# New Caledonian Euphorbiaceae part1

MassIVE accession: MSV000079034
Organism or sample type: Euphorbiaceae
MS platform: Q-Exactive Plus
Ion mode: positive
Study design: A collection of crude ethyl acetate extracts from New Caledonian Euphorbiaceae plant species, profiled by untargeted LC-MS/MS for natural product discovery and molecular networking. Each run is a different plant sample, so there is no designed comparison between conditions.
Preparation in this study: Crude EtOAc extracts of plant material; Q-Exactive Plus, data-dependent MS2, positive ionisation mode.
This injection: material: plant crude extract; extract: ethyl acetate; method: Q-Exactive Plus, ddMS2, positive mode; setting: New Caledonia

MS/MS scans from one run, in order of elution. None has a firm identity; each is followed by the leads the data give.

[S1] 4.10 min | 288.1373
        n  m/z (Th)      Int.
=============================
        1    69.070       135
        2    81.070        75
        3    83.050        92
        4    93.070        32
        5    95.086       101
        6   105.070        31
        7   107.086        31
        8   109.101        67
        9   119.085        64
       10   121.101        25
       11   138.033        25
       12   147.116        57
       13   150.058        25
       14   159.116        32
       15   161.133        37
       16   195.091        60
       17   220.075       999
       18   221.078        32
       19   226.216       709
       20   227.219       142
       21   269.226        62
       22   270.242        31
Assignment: By mass alone: 119.085 C9H11+, 109.101 C8H13+, 95.086 C7H11+, 83.050 C5H7O+, 81.070 C6H9+, 69.070 C5H9+. No confident formula. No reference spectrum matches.

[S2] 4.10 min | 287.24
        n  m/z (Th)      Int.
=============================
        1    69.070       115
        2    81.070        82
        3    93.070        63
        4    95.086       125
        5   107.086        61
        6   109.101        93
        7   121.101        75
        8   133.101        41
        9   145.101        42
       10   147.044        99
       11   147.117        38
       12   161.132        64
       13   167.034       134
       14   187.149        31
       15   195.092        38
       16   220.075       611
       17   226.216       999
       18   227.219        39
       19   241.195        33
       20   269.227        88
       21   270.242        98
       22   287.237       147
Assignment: By mass alone: 81.070 C6H9+, 69.070 C5H9+. No confident formula. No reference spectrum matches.

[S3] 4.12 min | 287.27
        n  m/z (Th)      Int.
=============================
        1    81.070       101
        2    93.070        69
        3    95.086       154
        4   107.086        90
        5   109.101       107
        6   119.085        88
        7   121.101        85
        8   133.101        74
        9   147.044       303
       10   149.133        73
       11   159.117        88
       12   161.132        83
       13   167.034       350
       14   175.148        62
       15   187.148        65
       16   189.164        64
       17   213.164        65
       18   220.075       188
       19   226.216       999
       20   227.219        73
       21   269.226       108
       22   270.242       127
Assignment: By mass alone: 109.101 C8H13+, 95.086 C7H11+, 81.070 C6H9+. No confident formula. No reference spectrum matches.

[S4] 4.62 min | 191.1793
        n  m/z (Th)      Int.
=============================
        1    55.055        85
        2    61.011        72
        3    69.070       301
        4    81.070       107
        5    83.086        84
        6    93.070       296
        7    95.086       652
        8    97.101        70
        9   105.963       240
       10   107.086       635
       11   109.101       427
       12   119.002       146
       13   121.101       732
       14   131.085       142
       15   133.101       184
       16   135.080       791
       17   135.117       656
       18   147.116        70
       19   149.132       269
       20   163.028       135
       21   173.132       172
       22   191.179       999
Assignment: By mass alone: 149.132 C11H17+, 109.101 C8H13+, 107.086 C8H11+, 97.101 C7H13+, 95.086 C7H11+, 93.070 C7H9+, 83.086 C6H11+, 81.070 C6H9+, 69.070 C5H9+. No confident formula. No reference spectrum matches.

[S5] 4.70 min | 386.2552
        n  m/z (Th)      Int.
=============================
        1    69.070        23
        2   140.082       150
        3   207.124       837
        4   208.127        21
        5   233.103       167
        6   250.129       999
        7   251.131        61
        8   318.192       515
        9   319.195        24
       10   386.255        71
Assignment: By mass alone: 140.082 C6H10N3O+. No confident formula. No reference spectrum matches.

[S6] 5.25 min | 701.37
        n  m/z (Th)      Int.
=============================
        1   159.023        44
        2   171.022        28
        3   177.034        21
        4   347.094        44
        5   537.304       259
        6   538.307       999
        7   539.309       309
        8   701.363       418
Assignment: No confident formula. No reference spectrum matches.

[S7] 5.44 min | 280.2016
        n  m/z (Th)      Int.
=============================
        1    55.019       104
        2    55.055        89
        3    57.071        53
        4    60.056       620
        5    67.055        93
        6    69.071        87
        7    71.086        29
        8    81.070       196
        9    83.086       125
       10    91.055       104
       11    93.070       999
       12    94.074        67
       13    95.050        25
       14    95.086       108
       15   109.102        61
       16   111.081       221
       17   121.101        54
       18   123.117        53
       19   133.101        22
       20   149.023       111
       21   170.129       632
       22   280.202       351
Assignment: By mass alone: 170.129 C8H16N3O+, 123.117 C9H15+, 111.081 C7H11O+, 109.102 C8H13+, 95.086 C7H11+, 93.070 C7H9+, 91.055 C7H7+, 83.086 C6H11+, 81.070 C6H9+. No confident formula. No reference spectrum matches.

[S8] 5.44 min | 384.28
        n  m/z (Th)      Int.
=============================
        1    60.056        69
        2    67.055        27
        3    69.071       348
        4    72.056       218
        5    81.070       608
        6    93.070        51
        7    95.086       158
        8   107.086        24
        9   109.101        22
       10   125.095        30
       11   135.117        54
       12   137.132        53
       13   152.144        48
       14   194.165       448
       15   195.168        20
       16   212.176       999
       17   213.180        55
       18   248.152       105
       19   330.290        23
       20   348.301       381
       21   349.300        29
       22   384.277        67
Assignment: By mass alone: 137.132 C10H17+, 95.086 C7H11+, 93.070 C7H9+, 81.070 C6H9+. No confident formula. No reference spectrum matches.
